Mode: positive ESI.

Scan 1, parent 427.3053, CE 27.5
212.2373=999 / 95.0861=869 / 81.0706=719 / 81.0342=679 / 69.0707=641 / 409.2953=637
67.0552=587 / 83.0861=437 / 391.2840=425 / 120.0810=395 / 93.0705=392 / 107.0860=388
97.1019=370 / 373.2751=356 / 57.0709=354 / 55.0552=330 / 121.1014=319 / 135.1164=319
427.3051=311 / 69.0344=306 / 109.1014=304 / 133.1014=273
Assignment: Precursor loses H2O to 409.2953, 2 H2O to 391.2840, 3 H2O to 373.2751. Low-mass fragments fit 135.1164 C10H15+, 133.1014 C10H13+, 121.1014 C9H13+, 120.0810 C8H10N+, 109.1014 C8H13+, 107.0860 C8H11+, 97.1019 C7H13+, 95.0861 C7H11+, 93.0705 C7H9+, 83.0861 C6H11+, 81.0706 C6H9+. Formula: undetermined. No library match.

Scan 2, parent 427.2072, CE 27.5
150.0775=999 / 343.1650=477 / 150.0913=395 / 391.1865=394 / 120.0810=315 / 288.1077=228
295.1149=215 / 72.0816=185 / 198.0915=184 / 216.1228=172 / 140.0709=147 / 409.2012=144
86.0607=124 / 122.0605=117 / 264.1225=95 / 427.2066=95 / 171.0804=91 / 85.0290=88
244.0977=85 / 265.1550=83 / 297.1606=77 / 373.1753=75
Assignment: Precursor loses 2 H2O to 391.1865. Low-mass fragments fit 150.0913 C9H12NO+, 150.0775 C6H8N5+, 140.0709 C7H10NO2+, 122.0605 C7H8NO+, 120.0810 C8H10N+, 86.0607 C4H8NO+, 85.0290 C4H5O2+. Formula candidates: C19H28N6NaO4+ (score 0.26, explains 91%). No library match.

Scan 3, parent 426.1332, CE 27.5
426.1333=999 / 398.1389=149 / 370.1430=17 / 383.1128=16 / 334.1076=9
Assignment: Ion formula probably C26H20NO5+. Confidence 0.76.
Peak formulas, by exact mass: m/z 334.1076 C20H16NO4+ loss of C6H4O; m/z 370.1430 C24H20NO3+ loss of C2O2; m/z 398.1389 C25H20NO4+ loss of CO; m/z 426.1333 C26H20NO5+ (precursor)

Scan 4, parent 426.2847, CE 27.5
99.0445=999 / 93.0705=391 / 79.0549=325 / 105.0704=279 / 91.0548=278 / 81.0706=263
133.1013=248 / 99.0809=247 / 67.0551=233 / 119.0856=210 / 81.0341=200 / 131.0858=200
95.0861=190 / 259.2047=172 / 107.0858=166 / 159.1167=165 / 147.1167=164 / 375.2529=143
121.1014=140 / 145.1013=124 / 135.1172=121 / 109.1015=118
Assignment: C23H40NO6+; most likely C23H36O6 as [M+NH4]+. No structure assigned. Confidence 0.84.
Peak formulas, by exact mass: m/z 67.0551 C5H7+; m/z 79.0549 C6H7+; m/z 81.0341 C5H5O+; m/z 81.0706 C6H9+; m/z 91.0548 C7H7+; m/z 93.0705 C7H9+; m/z 95.0861 C7H11+; m/z 99.0445 C5H7O2+; m/z 99.0809 C6H11O+; m/z 105.0704 C8H9+; m/z 107.0858 C8H11+; m/z 109.1015 C8H13+; m/z 119.0856 C9H11+; m/z 121.1014 C9H13+; m/z 131.0858 C10H11+; m/z 133.1013 C10H13+; m/z 135.1172 C10H15+; m/z 145.1013 C11H13+; m/z 147.1167 C11H15+; m/z 159.1167 C12H15+; m/z 259.2047 C18H27O+

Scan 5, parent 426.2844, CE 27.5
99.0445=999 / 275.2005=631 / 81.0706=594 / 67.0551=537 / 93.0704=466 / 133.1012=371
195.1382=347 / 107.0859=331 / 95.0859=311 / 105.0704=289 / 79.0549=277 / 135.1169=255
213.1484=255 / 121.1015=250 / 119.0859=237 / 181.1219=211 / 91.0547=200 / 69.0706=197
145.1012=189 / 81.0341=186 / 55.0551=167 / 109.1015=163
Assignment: C23H40NO6+; most likely C23H36O6 as [M+NH4]+. No structure assigned. Confidence 0.85.
Peak formulas, by exact mass: m/z 55.0551 C4H7+; m/z 67.0551 C5H7+; m/z 69.0706 C5H9+; m/z 79.0549 C6H7+; m/z 81.0341 C5H5O+; m/z 81.0706 C6H9+; m/z 91.0547 C7H7+; m/z 93.0704 C7H9+; m/z 95.0859 C7H11+; m/z 99.0445 C5H7O2+; m/z 105.0704 C8H9+; m/z 107.0859 C8H11+; m/z 109.1015 C8H13+; m/z 119.0859 C9H11+; m/z 121.1015 C9H13+; m/z 133.1012 C10H13+; m/z 135.1169 C10H15+; m/z 145.1012 C11H13+; m/z 181.1219 C11H17O2+; m/z 195.1382 C12H19O2+; m/z 213.1484 C12H21O3+; m/z 275.2005 C18H27O2+

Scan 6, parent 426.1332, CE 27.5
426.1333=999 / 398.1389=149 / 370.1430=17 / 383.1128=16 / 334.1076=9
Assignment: Ion formula probably C26H20NO5+. Confidence 0.76.
Peak formulas, by exact mass: m/z 334.1076 C20H16NO4+ loss of C6H4O; m/z 370.1430 C24H20NO3+ loss of C2O2; m/z 398.1389 C25H20NO4+ loss of CO; m/z 426.1333 C26H20NO5+ (precursor)

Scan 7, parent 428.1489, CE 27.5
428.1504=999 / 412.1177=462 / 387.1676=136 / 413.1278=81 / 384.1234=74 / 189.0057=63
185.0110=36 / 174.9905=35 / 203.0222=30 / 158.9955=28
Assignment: Ion formula probably C26H22NO5+. Confidence 0.63.
Peak formulas, by exact mass: m/z 384.1234 C24H18NO4+ loss of C2H4O; m/z 412.1177 C25H18NO5+ loss of CH4; m/z 413.1278 C25H19NO5+•; m/z 428.1504 C26H22NO5+ (precursor)

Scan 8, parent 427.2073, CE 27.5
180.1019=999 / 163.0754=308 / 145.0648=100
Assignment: Formula candidates: C20H31N2O8+ (score 0.74, explains 100%). If C20H31N2O8+: main product ions: 180.1019 C10H14NO2+, 163.0754 C10H11O2+, 145.0648 C10H9O+. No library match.

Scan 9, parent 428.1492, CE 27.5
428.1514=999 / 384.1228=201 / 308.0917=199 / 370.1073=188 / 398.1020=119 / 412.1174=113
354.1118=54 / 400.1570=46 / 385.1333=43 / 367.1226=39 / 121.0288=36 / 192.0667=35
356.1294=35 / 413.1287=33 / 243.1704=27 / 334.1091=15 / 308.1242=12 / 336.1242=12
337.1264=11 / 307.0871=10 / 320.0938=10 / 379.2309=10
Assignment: Ion formula probably C26H22NO5+. Confidence 0.81.
Peak formulas, by exact mass: m/z 121.0288 C7H5O2+; m/z 308.0917 C18H14NO4+; m/z 336.1242 C20H18NO4+ loss of C6H4O; m/z 354.1118 C23H16NO3+ loss of C3H6O2; m/z 356.1294 C23H18NO3+ loss of C3H4O2; m/z 370.1073 C23H16NO4+ loss of C3H6O; m/z 384.1228 C24H18NO4+ loss of C2H4O; m/z 398.1020 C24H16NO5+ loss of C2H6; m/z 412.1174 C25H18NO5+ loss of CH4; m/z 428.1514 C26H22NO5+ (precursor)
Candidates, with the chance of each: COc1cc(-c2ccc(O)cc2)c2cc3[n+](cc2c1OC)CCc1cc2c(cc1-3)OCO2 as [M]+: 0.17; COc1ccc(-c2c(O)c(=O)c3c(OC)cc(OC)c4c(-c5ccccc5)cn2c43)cc1 as [M+H]+: 0.09; none of these: 0.74

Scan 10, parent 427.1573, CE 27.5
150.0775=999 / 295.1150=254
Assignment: [M+H]+ of C16H22N6O8; best candidate, uncertain: CC(O)C(NC(=O)N(C)c1ncnc2c1ncn2C1OC(CO)C(O)C1O)C(=O)O. Likely class: Purine nucleosides. Confidence 0.51.
Peak formulas, by exact mass: m/z 150.0775 C6H8N5+; m/z 295.1150 C11H15N6O4+
Candidates for C16H22N6O8 [M+H]+, with the chance of each: CC(O)C(NC(=O)N(C)c1ncnc2c1ncn2C1OC(CO)C(O)C1O)C(=O)O: 0.51; CN(C(=O)NC1OCC(O)C1O)c1ncnc2c1ncn2C1OC(CO)C(O)C1O: 0.03; none of these: 0.46

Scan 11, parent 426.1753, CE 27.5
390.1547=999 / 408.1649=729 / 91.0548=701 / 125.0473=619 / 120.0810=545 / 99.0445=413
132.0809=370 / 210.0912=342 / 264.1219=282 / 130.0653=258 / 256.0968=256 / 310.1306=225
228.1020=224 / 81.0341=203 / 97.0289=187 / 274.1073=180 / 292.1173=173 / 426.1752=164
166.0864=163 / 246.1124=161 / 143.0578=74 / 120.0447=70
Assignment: C20H28NO9+; most likely C20H27NO9 as [M+H]+. No structure assigned. Likely class: Carboxylic acids and derivatives. Confidence 0.80.
Peak formulas, by exact mass: m/z 81.0341 C5H5O+; m/z 91.0548 C7H7+; m/z 97.0289 C5H5O2+; m/z 99.0445 C5H7O2+; m/z 120.0447 C7H6NO+; m/z 120.0810 C8H10N+; m/z 125.0473 C6H7NO2+•; m/z 130.0653 C9H8N+; m/z 132.0809 C9H10N+; m/z 166.0864 C9H12NO2+; m/z 210.0912 C14H12NO+; m/z 228.1020 C14H14NO2+; m/z 246.1124 C14H16NO3+; m/z 274.1073 C15H16NO4+; m/z 292.1173 C15H18NO5+; m/z 390.1547 C20H24NO7+ loss of 2 H2O; m/z 408.1649 C20H26NO8+ loss of H2O; m/z 426.1752 C20H28NO9+ (precursor)

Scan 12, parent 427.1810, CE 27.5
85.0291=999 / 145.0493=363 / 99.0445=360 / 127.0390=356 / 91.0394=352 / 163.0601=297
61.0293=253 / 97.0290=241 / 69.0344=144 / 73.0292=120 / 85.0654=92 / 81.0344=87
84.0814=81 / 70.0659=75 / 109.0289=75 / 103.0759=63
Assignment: C17H31O12+; most likely C17H30O12 as [M+H]+. No structure assigned. Confidence 0.75.
Peak formulas, by exact mass: m/z 61.0293 C2H5O2+; m/z 69.0344 C4H5O+; m/z 73.0292 C3H5O2+; m/z 81.0344 C5H5O+; m/z 85.0291 C4H5O2+; m/z 85.0654 C5H9O+; m/z 91.0394 C3H7O3+; m/z 97.0290 C5H5O2+; m/z 99.0445 C5H7O2+; m/z 103.0759 C5H11O2+; m/z 109.0289 C6H5O2+; m/z 127.0390 C6H7O3+; m/z 145.0493 C6H9O4+; m/z 163.0601 C6H11O5+

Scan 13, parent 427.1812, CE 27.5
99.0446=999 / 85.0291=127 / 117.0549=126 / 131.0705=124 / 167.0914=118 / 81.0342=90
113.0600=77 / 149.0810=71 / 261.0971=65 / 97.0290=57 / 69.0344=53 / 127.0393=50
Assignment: C17H31O12+; most likely C17H30O12 as [M+H]+. No structure assigned. Confidence 0.72.
Peak formulas, by exact mass: m/z 69.0344 C4H5O+; m/z 81.0342 C5H5O+; m/z 85.0291 C4H5O2+; m/z 97.0290 C5H5O2+; m/z 99.0446 C5H7O2+; m/z 113.0600 C6H9O2+; m/z 117.0549 C5H9O3+; m/z 127.0393 C6H7O3+; m/z 131.0705 C6H11O3+; m/z 149.0810 C6H13O4+; m/z 167.0914 C6H15O5+; m/z 261.0971 C11H17O7+
Candidates for C17H30O12 [M+H]+, with the chance of each: CC(C)(C)C(=O)OC1OC(COC2OC(CO)C(O)C(O)C2O)C(O)C(O)C1O: 0.08; CC(C)CC(=O)OC1OC(COC2OC(CO)C(O)C(O)C2O)C(O)C(O)C1O: 0.05; none of these: 0.87

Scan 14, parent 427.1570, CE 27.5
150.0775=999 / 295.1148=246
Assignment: [M+H]+ of C16H22N6O8; best candidate, uncertain: CC(O)C(NC(=O)N(C)c1ncnc2c1ncn2C1OC(CO)C(O)C1O)C(=O)O. Likely class: Purine nucleosides. Confidence 0.68.
Peak formulas, by exact mass: m/z 150.0775 C6H8N5+; m/z 295.1148 C11H15N6O4+
Candidates for C16H22N6O8 [M+H]+, with the chance of each: CC(O)C(NC(=O)N(C)c1ncnc2c1ncn2C1OC(CO)C(O)C1O)C(=O)O: 0.68; CN(C(=O)NC1OCC(O)C1O)c1ncnc2c1ncn2C1OC(CO)C(O)C1O: 0.04; CC(O)C(NC(=O)N(C)c1ncnc2c1ncn2C1(CO)OCC(O)C1O)C(=O)O: 0.03; none of these: 0.25

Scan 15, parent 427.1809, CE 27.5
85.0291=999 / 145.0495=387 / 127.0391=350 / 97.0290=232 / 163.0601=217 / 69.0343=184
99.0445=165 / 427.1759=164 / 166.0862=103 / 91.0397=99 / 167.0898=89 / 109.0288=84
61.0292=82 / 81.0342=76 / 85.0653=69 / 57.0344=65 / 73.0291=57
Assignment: C17H31O12+; most likely C17H30O12 as [M+H]+. No structure assigned. Confidence 0.75.
Peak formulas, by exact mass: m/z 57.0344 C3H5O+; m/z 61.0292 C2H5O2+; m/z 69.0343 C4H5O+; m/z 73.0291 C3H5O2+; m/z 81.0342 C5H5O+; m/z 85.0291 C4H5O2+; m/z 85.0653 C5H9O+; m/z 91.0397 C3H7O3+; m/z 97.0290 C5H5O2+; m/z 99.0445 C5H7O2+; m/z 109.0288 C6H5O2+; m/z 127.0391 C6H7O3+; m/z 145.0495 C6H9O4+; m/z 163.0601 C6H11O5+

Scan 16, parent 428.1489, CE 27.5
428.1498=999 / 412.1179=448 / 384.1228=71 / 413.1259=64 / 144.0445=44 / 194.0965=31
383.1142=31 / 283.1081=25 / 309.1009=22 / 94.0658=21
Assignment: C26H22NO5+; most likely C26H21NO5 as [M+H]+. No structure assigned. Confidence 0.75.
Peak formulas, by exact mass: m/z 94.0658 C6H8N+; m/z 144.0445 C9H6NO+; m/z 194.0965 C14H12N+; m/z 384.1228 C24H18NO4+ loss of C2H4O; m/z 412.1179 C25H18NO5+ loss of CH4; m/z 413.1259 C25H19NO5+•; m/z 428.1498 C26H22NO5+ (precursor)

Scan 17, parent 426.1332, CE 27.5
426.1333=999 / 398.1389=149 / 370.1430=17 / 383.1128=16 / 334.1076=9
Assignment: Ion formula probably C26H20NO5+. Confidence 0.76.
Peak formulas, by exact mass: m/z 334.1076 C20H16NO4+ loss of C6H4O; m/z 370.1430 C24H20NO3+ loss of C2O2; m/z 398.1389 C25H20NO4+ loss of CO; m/z 426.1333 C26H20NO5+ (precursor)

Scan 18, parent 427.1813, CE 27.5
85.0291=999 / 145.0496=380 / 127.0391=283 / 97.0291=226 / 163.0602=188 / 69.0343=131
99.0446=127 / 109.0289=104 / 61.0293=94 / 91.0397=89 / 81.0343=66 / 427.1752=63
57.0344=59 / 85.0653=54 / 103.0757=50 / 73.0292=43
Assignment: C17H31O12+; most likely C17H30O12 as [M+H]+. No structure assigned. Confidence 0.75.
Peak formulas, by exact mass: m/z 57.0344 C3H5O+; m/z 61.0293 C2H5O2+; m/z 69.0343 C4H5O+; m/z 73.0292 C3H5O2+; m/z 81.0343 C5H5O+; m/z 85.0291 C4H5O2+; m/z 85.0653 C5H9O+; m/z 91.0397 C3H7O3+; m/z 97.0291 C5H5O2+; m/z 99.0446 C5H7O2+; m/z 103.0757 C5H11O2+; m/z 109.0289 C6H5O2+; m/z 127.0391 C6H7O3+; m/z 145.0496 C6H9O4+; m/z 163.0602 C6H11O5+

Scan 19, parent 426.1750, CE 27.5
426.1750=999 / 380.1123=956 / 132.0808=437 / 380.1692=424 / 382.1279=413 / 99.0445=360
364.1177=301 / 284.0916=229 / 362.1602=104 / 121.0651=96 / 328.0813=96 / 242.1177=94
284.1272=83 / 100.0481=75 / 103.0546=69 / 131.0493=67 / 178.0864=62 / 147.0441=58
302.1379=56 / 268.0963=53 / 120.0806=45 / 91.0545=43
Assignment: Ion formula probably C20H28NO9+.

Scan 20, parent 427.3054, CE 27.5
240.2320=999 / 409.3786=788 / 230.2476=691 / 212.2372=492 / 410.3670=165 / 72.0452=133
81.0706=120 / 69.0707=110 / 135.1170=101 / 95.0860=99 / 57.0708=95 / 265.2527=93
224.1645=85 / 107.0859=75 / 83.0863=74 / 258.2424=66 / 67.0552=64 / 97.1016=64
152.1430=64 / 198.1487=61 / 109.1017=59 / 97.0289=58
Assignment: Low-mass fragments fit 152.1430 C10H18N+, 135.1170 C10H15+, 109.1017 C8H13+, 107.0859 C8H11+, 97.1016 C7H13+, 97.0289 C5H5O2+, 95.0860 C7H11+, 81.0706 C6H9+. Formula: undetermined. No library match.

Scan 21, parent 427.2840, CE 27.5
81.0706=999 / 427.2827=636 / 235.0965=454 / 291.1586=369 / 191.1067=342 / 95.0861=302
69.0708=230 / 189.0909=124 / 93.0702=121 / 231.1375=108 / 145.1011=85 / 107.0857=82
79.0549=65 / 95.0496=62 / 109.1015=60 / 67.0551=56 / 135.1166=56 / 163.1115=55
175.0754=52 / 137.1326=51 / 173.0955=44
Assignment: Ion formula probably C27H39O4+. Likely class: Prenol lipids. Confidence 0.88.
Peak formulas, by exact mass: m/z 67.0551 C5H7+; m/z 69.0708 C5H9+; m/z 79.0549 C6H7+; m/z 81.0706 C6H9+; m/z 93.0702 C7H9+; m/z 95.0496 C6H7O+; m/z 95.0861 C7H11+; m/z 107.0857 C8H11+; m/z 109.1015 C8H13+; m/z 135.1166 C10H15+; m/z 137.1326 C10H17+; m/z 145.1011 C11H13+; m/z 163.1115 C11H15O+; m/z 173.0955 C12H13O+; m/z 175.0754 C11H11O2+; m/z 189.0909 C12H13O2+; m/z 191.1067 C12H15O2+; m/z 231.1375 C15H19O2+; m/z 235.0965 C13H15O4+; m/z 291.1586 C17H23O4+; m/z 427.2827 C27H39O4+ (precursor)

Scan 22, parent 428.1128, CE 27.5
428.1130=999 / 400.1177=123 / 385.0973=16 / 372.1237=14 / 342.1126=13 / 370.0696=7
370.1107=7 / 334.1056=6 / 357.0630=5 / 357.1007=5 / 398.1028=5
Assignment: Precursor loses CO to 400.1177, C3H2O3 to 342.1126. Formula: undetermined. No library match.

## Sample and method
Organism listed for the study: Coptis chinensis
Acquired on: Q Exactive
Data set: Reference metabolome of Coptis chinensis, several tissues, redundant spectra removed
